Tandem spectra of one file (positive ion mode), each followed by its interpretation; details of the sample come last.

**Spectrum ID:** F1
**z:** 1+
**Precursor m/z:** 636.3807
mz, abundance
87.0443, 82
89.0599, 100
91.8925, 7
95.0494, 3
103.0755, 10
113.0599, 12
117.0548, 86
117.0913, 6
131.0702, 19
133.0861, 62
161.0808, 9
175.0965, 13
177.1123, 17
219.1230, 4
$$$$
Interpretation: [M+NH4]+ of C27H54O15, probably COC(=O)COCCOCCOCCOCCOCCOCCOCCOCCOCCOCCOCCOCCO. tR 5.1 min.
Peaks:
- 177.1123 C8H17O4+ from *CCOCCOCCOCCO
- 175.0965 C8H15O4+
- 161.0808 C7H13O4+
- 133.0861 C6H13O3+ from *CCOCCOCCO
- 131.0702 C6H11O3+
- 117.0913 C6H13O2+
- 117.0548 C5H9O3+
- 113.0599 C6H9O2+
- 103.0755 C5H11O2+
- 89.0599 C4H9O2+ from *CCOCCO
- 87.0443 C4H7O2+
Structure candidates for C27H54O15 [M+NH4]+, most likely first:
- COC(=O)COCCOCCOCCOCCOCCOCCOCCOCCOCCOCCOCCOCCO, p=71%
- O=C(O)CCOCCOCCOCCOCCOCCOCCOCCOCCOCCOCCOCCOCCO, p=6%
- not listed, p=23%

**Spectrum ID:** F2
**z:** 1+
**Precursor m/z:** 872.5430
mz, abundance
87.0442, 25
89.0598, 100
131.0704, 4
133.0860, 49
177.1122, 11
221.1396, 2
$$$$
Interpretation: [M+NH4]+ of C38H78O20, probably OCCOCCOCCOCCOCCOCCOCCOCCOCCOCCOCCOCCOCCOCCOCCOCCOCCOCCOCCO. tR 5.1 min.
Peaks:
- 177.1122 C8H17O4+ from *CCOCCOCCOCCO
- 133.0860 C6H13O3+ from *CCOCCOCCO
- 131.0704 C6H11O3+
- 89.0598 C4H9O2+ from *CCOCCO
- 87.0442 C4H7O2+
Structure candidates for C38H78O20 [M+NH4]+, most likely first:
- OCCOCCOCCOCCOCCOCCOCCOCCOCCOCCOCCOCCOCCOCCOCCOCCOCCOCCOCCO, p=73%
- not listed, p=27%

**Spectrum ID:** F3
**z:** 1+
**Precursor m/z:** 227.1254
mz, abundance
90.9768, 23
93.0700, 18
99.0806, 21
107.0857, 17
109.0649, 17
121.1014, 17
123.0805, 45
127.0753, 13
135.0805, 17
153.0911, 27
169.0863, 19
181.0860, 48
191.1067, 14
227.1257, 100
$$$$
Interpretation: Tentative composition C10H20NaO4+. The call may need more than this one scan. tR 5.2 min.
Peaks:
- 227.1257 C10H20NaO4+ precursor
- 153.0911 C9H13O2+ (loss of CH7NaO2)
- 135.0805 C9H11O+ (loss of CH9NaO3)
- 127.0753 C7H11O2+
- 123.0805 C8H11O+
- 121.1014 C9H13+
- 109.0649 C7H9O+
- 107.0857 C8H11+
- 99.0806 C6H11O+
- 93.0700 C7H9+

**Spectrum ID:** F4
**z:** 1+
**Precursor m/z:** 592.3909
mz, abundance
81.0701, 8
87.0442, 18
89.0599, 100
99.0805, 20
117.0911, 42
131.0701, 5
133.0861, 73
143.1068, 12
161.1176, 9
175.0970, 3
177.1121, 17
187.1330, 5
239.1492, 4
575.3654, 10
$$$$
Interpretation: Tentatively CCOCCOCCOCCOCCOCCOCCOCCOCCOCCOCCOCCOCCO (C26H54O13, [M+NH4]+). tR 5.2 min.
Peaks:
- 575.3654 C26H55O13+ (loss of NH3)
- 187.1330 C10H19O3+
- 177.1121 C8H17O4+
- 161.1176 C8H17O3+
- 143.1068 C8H15O2+
- 133.0861 C6H13O3+
- 131.0701 C6H11O3+
- 117.0911 C6H13O2+
- 99.0805 C6H11O+
- 89.0599 C4H9O2+
- 87.0442 C4H7O2+
- 81.0701 C6H9+
Structure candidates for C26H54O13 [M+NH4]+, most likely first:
- CCOCCOCCOCCOCCOCCOCCOCCOCCOCCOCCOCCOCCO, p=58%
- not listed, p=42%

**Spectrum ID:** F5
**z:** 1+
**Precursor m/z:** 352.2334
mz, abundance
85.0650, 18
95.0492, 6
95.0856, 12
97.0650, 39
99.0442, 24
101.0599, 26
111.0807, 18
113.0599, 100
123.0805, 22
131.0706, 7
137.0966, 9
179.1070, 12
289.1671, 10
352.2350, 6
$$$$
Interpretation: Ion C16H34NO7+, likely [M+NH4]+ of C16H30O7; structure open. tR 5.2 min.
Peaks:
- 352.2350 C16H34NO7+ precursor
- 179.1070 C11H15O2+
- 137.0966 C9H13O+
- 131.0706 C6H11O3+
- 123.0805 C8H11O+
- 113.0599 C6H9O2+
- 111.0807 C7H11O+
- 101.0599 C5H9O2+
- 99.0442 C5H7O2+
- 97.0650 C6H9O+
- 95.0856 C7H11+
- 95.0492 C6H7O+
- 85.0650 C5H9O+

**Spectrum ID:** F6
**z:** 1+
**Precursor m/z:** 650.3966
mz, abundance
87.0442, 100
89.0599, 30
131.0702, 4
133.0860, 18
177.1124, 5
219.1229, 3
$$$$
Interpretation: [M+NH4]+ of C28H56O15, probably CC(=O)OCCOCCOCCOCCOCCOCCOCCOCCOCCOCCOCCOCCOCCO. tR 5.2 min.
Peaks:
- 177.1124 C8H17O4+
- 133.0860 C6H13O3+
- 89.0599 C4H9O2+
- 87.0442 C4H7O2+
Structure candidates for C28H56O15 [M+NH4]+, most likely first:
- CC(=O)OCCOCCOCCOCCOCCOCCOCCOCCOCCOCCOCCOCCOCCO, p=75%
- not listed, p=25%

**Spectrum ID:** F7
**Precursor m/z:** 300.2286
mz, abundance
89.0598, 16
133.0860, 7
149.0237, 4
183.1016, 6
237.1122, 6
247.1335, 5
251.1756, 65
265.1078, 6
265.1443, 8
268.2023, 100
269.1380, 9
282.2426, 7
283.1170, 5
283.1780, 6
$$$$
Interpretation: Tentative composition C15H30N3O3+. The call may need more than this one scan. tR 5.3 min.
Peaks:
- 268.2023 C14H26N3O2+ (loss of CH4O)
- 251.1756 C14H23N2O2+ (loss of CH7NO)
- 183.1016 C10H15O3+

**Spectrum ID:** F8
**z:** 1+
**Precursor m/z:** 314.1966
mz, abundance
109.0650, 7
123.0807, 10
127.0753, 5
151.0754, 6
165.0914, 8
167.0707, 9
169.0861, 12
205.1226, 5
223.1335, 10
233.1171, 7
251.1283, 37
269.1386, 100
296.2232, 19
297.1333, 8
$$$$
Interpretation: Ion C16H28NO5+, likely [M+NH4]+ of C16H24O5; structure open. tR 5.3 min.
Peaks:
- 269.1386 C14H21O5+ (loss of C2H7N)
- 251.1283 C14H19O4+ (loss of C2H9NO)
- 233.1171 C14H17O3+ (loss of C2H11NO2)
- 223.1335 C13H19O3+ (loss of C3H9NO2)
- 205.1226 C13H17O2+
- 169.0861 C9H13O3+
- 167.0707 C9H11O3+
- 165.0914 C10H13O2+
- 151.0754 C9H11O2+
- 127.0753 C7H11O2+
- 123.0807 C8H11O+
- 109.0650 C7H9O+

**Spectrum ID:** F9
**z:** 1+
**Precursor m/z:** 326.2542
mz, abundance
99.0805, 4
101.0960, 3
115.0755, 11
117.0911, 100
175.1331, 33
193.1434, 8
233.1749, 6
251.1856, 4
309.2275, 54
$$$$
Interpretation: Tentatively PPG (5), CC(O)COC(C)COC(C)COC(C)COC(C)CO or a related isomer (C15H32O6, [M+NH4]+). tR 5.3 min.
Peaks:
- 309.2275 C15H33O6+ (loss of NH3)
- 251.1856 C12H27O5+ (loss of C3H9NO)
- 233.1749 C12H25O4+ (loss of C3H11NO2)
- 193.1434 C9H21O4+
- 175.1331 C9H19O3+
- 117.0911 C6H13O2+
- 115.0755 C6H11O2+
Structure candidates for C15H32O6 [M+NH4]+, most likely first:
- PPG (5), CC(O)COC(C)COC(C)COC(C)COC(C)CO, p=33%
- OCCCOCCCOCCCOCCCOCCCO, p=22%
- CC(O)COCC(C)OCC(C)OCC(C)OCC(C)O (in silico), p=6%
- CC(O)COC(C)COCC(C)OCC(C)OCC(C)O, p=4%
- CC(O)COCC(C)OC(C)COCC(C)OC(C)CO, p=3%
- not listed, p=32%

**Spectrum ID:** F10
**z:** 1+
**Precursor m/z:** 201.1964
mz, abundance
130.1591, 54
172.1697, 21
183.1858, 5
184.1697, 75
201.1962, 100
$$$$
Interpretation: Tentatively 3-amino-N-octylpropanamide, CCCCCCCCNC(=O)CCN or a related isomer (C11H24N2O, [M+H]+). tR 5.4 min.
Peaks:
- 201.1962 C11H25N2O+ precursor
- 184.1697 C11H22NO+ (loss of NH3)
- 183.1858 C11H23N2+ (loss of H2O)
- 172.1697 C10H22NO+ (loss of CH3N)
- 130.1591 C8H20N+ (loss of C3H5NO)
Structure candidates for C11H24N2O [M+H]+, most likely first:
- 3-amino-N-octylpropanamide, CCCCCCCCNC(=O)CCN, p=46%
- not listed, p=54%

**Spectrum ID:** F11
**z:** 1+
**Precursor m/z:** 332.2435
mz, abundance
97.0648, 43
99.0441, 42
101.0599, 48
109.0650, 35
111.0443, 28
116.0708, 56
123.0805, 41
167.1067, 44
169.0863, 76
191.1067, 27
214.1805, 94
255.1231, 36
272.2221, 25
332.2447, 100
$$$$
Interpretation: Tentative composition C17H34NO5+. tR 5.5 min.
Peaks:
- 332.2447 C17H34NO5+ precursor
- 272.2221 C15H30NO3+ (loss of C2H4O2)
- 214.1805 C12H24NO2+
- 169.0863 C9H13O3+
- 167.1067 C10H15O2+
- 123.0805 C8H11O+
- 116.0708 C5H10NO2+
- 111.0443 C6H7O2+
- 109.0650 C7H9O+
- 101.0599 C5H9O2+
- 99.0441 C5H7O2+
- 97.0648 C6H9O+

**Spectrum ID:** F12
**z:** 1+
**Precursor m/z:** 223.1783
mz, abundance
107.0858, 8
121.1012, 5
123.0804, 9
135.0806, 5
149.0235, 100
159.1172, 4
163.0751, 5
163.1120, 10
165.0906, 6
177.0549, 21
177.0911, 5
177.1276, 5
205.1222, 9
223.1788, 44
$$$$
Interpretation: The ion is C11H24N2NaO+. This ion alone may not settle the call. Some main peaks are unassigned, so the spectrum may be mixed. tR 5.5 min.

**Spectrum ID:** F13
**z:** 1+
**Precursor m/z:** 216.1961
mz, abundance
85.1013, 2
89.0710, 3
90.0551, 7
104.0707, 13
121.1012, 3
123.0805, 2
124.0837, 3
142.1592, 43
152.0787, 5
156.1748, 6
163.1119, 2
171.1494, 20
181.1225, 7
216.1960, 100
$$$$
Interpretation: Ion C12H26NO2+, likely [M+H]+ of C12H25NO2; structure open. Likely class: Carboxylic acids and derivatives. A better scan would help confirm this. tR 5.5 min.
Peaks:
- 216.1960 C12H26NO2+ precursor
- 156.1748 C10H22N+ (loss of C2H4O2)
- 142.1592 C9H20N+ (loss of C3H6O2)
- 121.1012 C9H13+ (loss of C3H13NO2)
- 104.0707 C4H10NO2+
- 90.0551 C3H8NO2+
- 85.1013 C6H13+

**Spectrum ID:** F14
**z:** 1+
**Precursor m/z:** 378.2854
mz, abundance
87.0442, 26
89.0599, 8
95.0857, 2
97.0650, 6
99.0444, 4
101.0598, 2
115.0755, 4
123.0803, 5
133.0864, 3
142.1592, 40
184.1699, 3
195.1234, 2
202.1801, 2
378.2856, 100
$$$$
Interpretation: Tentative composition C19H40NO6+. tR 5.5 min.
Peaks:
- 378.2856 C19H40NO6+ precursor
- 202.1801 C11H24NO2+
- 195.1234 C8H19O5+
- 184.1699 C11H22NO+
- 142.1592 C9H20N+
- 133.0864 C6H13O3+
- 123.0803 C8H11O+
- 115.0755 C6H11O2+
- 101.0598 C5H9O2+
- 99.0444 C5H7O2+
- 97.0650 C6H9O+
- 95.0857 C7H11+
- 89.0599 C4H9O2+
- 87.0442 C4H7O2+

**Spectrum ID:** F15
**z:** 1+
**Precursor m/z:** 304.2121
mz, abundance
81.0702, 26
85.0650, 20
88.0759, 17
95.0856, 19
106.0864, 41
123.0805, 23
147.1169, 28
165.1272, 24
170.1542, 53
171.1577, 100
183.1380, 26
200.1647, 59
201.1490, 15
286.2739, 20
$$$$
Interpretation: The ion is C15H30NO5+. A better scan would help confirm this. tR 5.5 min.
Peaks:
- 201.1490 C11H21O3+
- 200.1647 C11H22NO2+
- 183.1380 C11H19O2+
- 170.1542 C10H20NO+
- 165.1272 C11H17O+
- 147.1169 C11H15+
- 123.0805 C8H11O+
- 95.0856 C7H11+
- 85.0650 C5H9O+
- 81.0702 C6H9+

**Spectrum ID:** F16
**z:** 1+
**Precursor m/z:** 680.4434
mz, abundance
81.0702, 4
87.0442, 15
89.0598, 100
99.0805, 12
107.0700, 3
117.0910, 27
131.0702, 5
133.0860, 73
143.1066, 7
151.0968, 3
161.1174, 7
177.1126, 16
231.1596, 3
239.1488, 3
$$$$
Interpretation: Ion C30H66NO15+, likely [M+NH4]+ of C30H62O15; structure open. tR 5.5 min.
Peaks:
- 177.1126 C8H17O4+
- 161.1174 C8H17O3+
- 143.1066 C8H15O2+
- 133.0860 C6H13O3+
- 131.0702 C6H11O3+
- 117.0910 C6H13O2+
- 99.0805 C6H11O+
- 89.0598 C4H9O2+
- 87.0442 C4H7O2+
- 81.0702 C6H9+
Structure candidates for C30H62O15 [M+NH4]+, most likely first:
- CCOCCOCCOCCOCCOCCOCCOCCOCCOCCOCCOCCOCCOCCOCCO, p=43%
- OCCOCCOCCOCCOCCOCCOCCCCOCCOCCOCCOCCOCCOCCOCCO, p=17%
- not listed, p=40%

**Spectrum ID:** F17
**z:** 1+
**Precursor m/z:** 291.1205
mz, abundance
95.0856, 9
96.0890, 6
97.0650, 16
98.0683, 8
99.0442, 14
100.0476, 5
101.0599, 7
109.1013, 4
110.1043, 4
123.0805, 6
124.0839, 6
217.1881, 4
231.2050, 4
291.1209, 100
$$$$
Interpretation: Tentative composition C14H20NaO5+. tR 5.5 min.

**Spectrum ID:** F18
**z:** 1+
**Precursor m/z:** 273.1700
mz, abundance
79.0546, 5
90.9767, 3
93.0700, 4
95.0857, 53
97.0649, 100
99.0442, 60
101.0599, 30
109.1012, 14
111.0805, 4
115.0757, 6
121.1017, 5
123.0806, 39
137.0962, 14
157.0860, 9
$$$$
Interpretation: Ion C14H25O5+, likely [M+H]+ of C14H24O5; structure open. tR 5.5 min.
Peaks:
- 157.0860 C8H13O3+
- 137.0962 C9H13O+
- 123.0806 C8H11O+
- 121.1017 C9H13+
- 115.0757 C6H11O2+
- 109.1012 C8H13+
- 101.0599 C5H9O2+
- 99.0442 C5H7O2+
- 97.0649 C6H9O+
- 95.0857 C7H11+
- 79.0546 C6H7+

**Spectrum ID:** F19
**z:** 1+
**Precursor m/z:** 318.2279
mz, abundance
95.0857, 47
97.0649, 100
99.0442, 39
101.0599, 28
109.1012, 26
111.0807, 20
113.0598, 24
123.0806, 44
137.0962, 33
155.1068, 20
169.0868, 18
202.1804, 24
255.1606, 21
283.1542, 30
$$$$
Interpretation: The ion is C16H32NO5+. A better scan would help confirm this. tR 5.6 min.
Peaks:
- 202.1804 C11H24NO2+
- 169.0868 C9H13O3+
- 155.1068 C9H15O2+
- 137.0962 C9H13O+
- 123.0806 C8H11O+
- 113.0598 C6H9O2+
- 111.0807 C7H11O+
- 109.1012 C8H13+
- 101.0599 C5H9O2+
- 99.0442 C5H7O2+
- 97.0649 C6H9O+
- 95.0857 C7H11+

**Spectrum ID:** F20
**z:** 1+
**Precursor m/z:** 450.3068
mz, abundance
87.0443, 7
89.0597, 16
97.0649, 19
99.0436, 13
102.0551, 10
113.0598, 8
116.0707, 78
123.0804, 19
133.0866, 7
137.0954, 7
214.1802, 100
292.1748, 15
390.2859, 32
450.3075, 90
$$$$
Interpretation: Precursor loses C2H4O2 to 390.2859. Formula candidates: C22H44NO8+ 0.81. Assuming C22H44NO8+: peaks explained: 390.2859 C20H40NO6+, 292.1748 C13H26NO6+, 214.1802 C12H24NO2+, 137.0954 C9H13O+, 133.0866 C6H13O3+, 123.0804 C8H11O+, 113.0598 C6H9O2+, 99.0436 C5H7O2+, 97.0649 C6H9O+, 89.0597 C4H9O2+, 87.0443 C4H7O2+. tR 5.6 min.

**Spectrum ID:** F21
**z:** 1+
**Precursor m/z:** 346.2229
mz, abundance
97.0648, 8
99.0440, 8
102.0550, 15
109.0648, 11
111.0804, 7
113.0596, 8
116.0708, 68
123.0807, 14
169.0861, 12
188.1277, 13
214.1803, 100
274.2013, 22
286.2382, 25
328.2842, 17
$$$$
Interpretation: Ion C17H32NO6+, likely [M+H]+ of C17H31NO6; structure open. tR 5.6 min.
Peaks:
- 274.2013 C14H28NO4+ (loss of C3H4O2)
- 214.1803 C12H24NO2+
- 188.1277 C9H18NO3+
- 169.0861 C9H13O3+
- 123.0807 C8H11O+
- 116.0708 C5H10NO2+
- 113.0596 C6H9O2+
- 111.0804 C7H11O+
- 109.0648 C7H9O+
- 102.0550 C4H8NO2+
- 99.0440 C5H7O2+
- 97.0648 C6H9O+

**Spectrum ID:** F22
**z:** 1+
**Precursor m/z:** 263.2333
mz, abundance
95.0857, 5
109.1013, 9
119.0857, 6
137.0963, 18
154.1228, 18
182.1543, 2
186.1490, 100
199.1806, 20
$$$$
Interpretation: Tentative composition C13H31N2O3+. This ion alone may not settle the call. tR 5.7 min.
Peaks:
- 199.1806 C11H23N2O+ (loss of C2H8O2)
- 186.1490 C10H20NO2+ (loss of C3H11NO)
- 137.0963 C9H13O+
- 119.0857 C9H11+
- 109.1013 C8H13+
- 95.0857 C7H11+

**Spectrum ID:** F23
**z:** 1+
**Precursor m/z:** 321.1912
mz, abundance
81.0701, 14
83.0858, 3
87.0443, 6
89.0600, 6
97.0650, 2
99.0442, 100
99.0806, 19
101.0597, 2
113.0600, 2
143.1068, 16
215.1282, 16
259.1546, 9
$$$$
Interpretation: Ion C15H29O7+, likely [M+H]+ of C15H28O7; structure open. tR 5.7 min.
Peaks:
- 259.1546 C13H23O5+ (loss of C2H6O2)
- 215.1282 C11H19O4+
- 143.1068 C8H15O2+
- 99.0806 C6H11O+
- 99.0442 C5H7O2+
- 89.0600 C4H9O2+
- 87.0443 C4H7O2+
- 81.0701 C6H9+

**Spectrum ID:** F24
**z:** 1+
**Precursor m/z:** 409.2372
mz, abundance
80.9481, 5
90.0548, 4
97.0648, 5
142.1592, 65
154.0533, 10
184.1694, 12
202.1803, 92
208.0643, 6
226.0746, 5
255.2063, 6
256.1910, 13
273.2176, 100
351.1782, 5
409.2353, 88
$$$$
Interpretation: Fragments with one fitting formula: 142.1592 C9H20N+. Formula candidates: C18H37N2O6S+ 0.11. tR 5.7 min.

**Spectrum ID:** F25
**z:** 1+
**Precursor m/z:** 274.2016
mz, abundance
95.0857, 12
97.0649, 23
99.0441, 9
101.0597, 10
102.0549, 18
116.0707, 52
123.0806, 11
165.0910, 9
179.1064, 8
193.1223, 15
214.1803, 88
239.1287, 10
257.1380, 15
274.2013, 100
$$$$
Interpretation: Ion C14H28NO4+, likely [M+H]+ of C14H27NO4; structure open. tR 5.7 min.
Peaks:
- 274.2013 C14H28NO4+ precursor
- 214.1803 C12H24NO2+ (loss of C2H4O2)
- 193.1223 C12H17O2+ (loss of C2H11NO2)
- 179.1064 C11H15O2+ (loss of C3H13NO2)
- 123.0806 C8H11O+
- 116.0707 C5H10NO2+
- 102.0549 C4H8NO2+
- 101.0597 C5H9O2+
- 99.0441 C5H7O2+
- 97.0649 C6H9O+
- 95.0857 C7H11+
Structure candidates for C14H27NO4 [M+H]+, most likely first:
- CCCCCC(CC)NC(C(=O)O)C(C)OC(C)=O, p=11%
- not listed, p=89%

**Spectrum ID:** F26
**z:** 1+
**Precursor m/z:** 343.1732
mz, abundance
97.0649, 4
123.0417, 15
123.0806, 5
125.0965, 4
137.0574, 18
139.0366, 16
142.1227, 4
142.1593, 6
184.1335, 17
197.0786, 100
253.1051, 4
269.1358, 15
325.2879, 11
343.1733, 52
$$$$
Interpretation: Tentative composition C15H28NaO7+. tR 5.8 min.
Peaks:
- 343.1733 C15H28NaO7+ precursor
- 269.1358 C12H22NaO5+ (loss of C3H6O2)
- 253.1051 C11H18NaO5+ (loss of C4H10O2)
- 197.0786 C8H14NaO4+
- 139.0366 C5H8NaO3+
- 137.0574 C6H10NaO2+
- 125.0965 C8H13O+
- 123.0806 C8H11O+
- 123.0417 C5H8NaO2+
- 97.0649 C6H9O+

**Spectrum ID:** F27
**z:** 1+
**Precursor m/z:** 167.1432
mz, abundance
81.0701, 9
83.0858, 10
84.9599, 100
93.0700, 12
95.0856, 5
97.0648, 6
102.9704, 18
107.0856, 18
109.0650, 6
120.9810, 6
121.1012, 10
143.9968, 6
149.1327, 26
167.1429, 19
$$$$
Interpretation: The ion is C11H19O+. May be an in-source fragment. tR 5.8 min.

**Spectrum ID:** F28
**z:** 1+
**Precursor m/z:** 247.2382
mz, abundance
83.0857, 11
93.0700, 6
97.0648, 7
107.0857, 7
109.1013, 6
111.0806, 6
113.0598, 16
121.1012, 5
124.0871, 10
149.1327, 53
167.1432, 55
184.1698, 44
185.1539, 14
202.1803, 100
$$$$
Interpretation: Precursor loses C2H7N to 202.1803. Fragments with one fitting formula: 83.0857 C6H11+. Formula candidates: C13H31N2O2+ 0.09. tR 5.8 min.

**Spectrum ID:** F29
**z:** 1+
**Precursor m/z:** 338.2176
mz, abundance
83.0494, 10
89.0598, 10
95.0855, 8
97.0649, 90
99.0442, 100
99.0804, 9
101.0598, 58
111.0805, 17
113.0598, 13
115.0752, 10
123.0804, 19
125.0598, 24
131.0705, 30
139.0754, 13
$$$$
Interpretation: Ion C15H32NO7+, likely [M+NH4]+ of C15H28O7; structure open. tR 5.8 min.
Peaks:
- 139.0754 C8H11O2+
- 131.0705 C6H11O3+
- 125.0598 C7H9O2+
- 123.0804 C8H11O+
- 115.0752 C6H11O2+
- 113.0598 C6H9O2+
- 111.0805 C7H11O+
- 101.0598 C5H9O2+
- 99.0804 C6H11O+
- 99.0442 C5H7O2+
- 97.0649 C6H9O+
- 95.0855 C7H11+
- 89.0598 C4H9O2+
- 83.0494 C5H7O+

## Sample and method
Source given for the study: Ocean Environmental Samples
Mass spectrometer: Q Exactive
Method: Q Exactive LC-MS
Project: 220420 PlumesBlooms EnvMetabOrbi
Repository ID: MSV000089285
